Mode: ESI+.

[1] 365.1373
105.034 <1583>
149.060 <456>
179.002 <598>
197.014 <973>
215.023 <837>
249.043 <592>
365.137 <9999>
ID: Tentative composition C20H22NaO5+. tR 12.5 min.

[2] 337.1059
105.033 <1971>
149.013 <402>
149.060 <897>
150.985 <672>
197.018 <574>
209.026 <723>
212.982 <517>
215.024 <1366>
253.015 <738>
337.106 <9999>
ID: Tentative composition C18H18NaO5+. This scan alone may not settle the call. tR 12.5 min.

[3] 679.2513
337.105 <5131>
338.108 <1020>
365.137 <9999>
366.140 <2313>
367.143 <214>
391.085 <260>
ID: Tentative formulas, best first: C29H43O18+, score 0.18. tR 12.5 min.

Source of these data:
Organism or sample type: Homo sapiens
Mass spectrometer: maXis
Preparation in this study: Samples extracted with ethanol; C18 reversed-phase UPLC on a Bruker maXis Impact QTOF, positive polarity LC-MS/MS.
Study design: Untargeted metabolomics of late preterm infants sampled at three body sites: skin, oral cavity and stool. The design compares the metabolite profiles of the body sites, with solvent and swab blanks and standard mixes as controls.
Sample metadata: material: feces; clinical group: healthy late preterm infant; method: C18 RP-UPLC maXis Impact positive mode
